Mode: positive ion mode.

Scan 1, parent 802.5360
dominant (over 50%): 802.5354 [C44H78NNaO8P+ (precursor)]
minor (4 to 15%): 619.4695; 743.4624 [C41H69NaO8P+ loss of C3H9N]
trace (up to 4%): 184.0732; 597.4871; 146.9814 [C2H5NaO4P+]
Interpretation: Probably PC 36:5, C44H78NO8P, as [M+Na]+. Elutes at 5.7 min.

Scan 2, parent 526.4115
dominant (over 50%): 526.4088 [C30H56NO6+ (precursor)]; 253.1440 [C14H21O4+]
major (15 to 50%): 509.3819 [C30H53O6+ loss of NH3]
minor (4 to 15%): 327.2000; 509.3101; 239.2346; 125.0977; 153.0941; 235.1348 [C14H19O3+]; 149.1328 [C11H17+]; 491.4857; 491.3650; 509.4877; 207.1386 [C13H19O2+]; 413.2555; 179.0734; 385.2856; 83.0865 [C6H11+]; 225.1511; 111.0816 [C7H11O+]
trace (up to 4%): 161.1295; 123.1157
Interpretation: Best ion formula, uncertain: C30H56NO6+. Elutes at 5.3 min.

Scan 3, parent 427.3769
dominant (over 50%): 185.1172 [C10H17O3+]
major (15 to 50%): 100.1118; 353.2046
minor (4 to 15%): 139.1161; 410.4057; 81.0695 [C6H9+]; 369.2044; 297.2436 [C18H33O3+]
Interpretation: Likely formula C26H50O4 ([M+H]+, ion C26H51O4+). Class: Fatty Acyls. A better scan would help confirm this. Elutes at 5.5 min.
Ranked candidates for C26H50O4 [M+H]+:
  6% bis (2ethylhexyl) sebacate, CCCCC(CC)COC(=O)CCCCCCCCC(=O)OCC(CC)CCCC
  5% Dioctyl sebacate, CCCCCCCCOC(=O)CCCCCCCCC(=O)OCCCCCCCC
  89% not listed

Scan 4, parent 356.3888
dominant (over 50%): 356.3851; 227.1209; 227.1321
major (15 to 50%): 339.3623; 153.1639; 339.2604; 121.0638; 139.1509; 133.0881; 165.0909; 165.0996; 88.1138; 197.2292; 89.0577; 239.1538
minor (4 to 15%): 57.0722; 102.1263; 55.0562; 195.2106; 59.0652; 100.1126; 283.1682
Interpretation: Precursor loses NH3 to 339.3623. By mass alone: 153.1639 C11H21+, 100.1126 C6H14N+. Elutes at 5.8 min.

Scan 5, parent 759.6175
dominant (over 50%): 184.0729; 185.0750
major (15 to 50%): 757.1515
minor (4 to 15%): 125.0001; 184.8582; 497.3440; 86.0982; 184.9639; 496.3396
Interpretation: A weak lead: SM 37:3;O2, C42H81N2O6P, [M+NH4]+. The selected precursor is its M+1 isotope peak. Elutes at 6.3 min.

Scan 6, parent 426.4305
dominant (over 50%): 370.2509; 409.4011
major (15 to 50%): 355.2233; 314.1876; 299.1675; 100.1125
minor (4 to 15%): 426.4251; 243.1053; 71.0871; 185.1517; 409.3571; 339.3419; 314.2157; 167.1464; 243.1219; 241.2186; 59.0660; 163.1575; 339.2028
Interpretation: Best ion formula, uncertain: C27H56NO2+. Some main peaks are unassigned, so the spectrum may be mixed. Elutes at 5.8 min.

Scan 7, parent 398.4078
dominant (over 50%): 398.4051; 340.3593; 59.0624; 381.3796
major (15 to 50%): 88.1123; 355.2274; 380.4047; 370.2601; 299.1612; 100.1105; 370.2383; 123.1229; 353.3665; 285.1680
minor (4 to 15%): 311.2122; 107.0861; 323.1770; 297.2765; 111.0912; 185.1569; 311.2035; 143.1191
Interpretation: By mass alone: 143.1191 C7H15N2O+, 107.0861 C8H11+, 88.1123 C5H14N+. Elutes at 5.4 min.

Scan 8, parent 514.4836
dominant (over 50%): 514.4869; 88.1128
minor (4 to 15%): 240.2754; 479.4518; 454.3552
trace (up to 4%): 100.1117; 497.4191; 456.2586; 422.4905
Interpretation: By mass alone: 88.1128 C5H14N+. Candidate ion formulas, none certain: C31H64NO4+, score 0.72. Elutes at 5.5 min.

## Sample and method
Organism: Mus musculus
Sample metadata: genotype: db/m; health: control; enos background: +/+; material: plasma
Data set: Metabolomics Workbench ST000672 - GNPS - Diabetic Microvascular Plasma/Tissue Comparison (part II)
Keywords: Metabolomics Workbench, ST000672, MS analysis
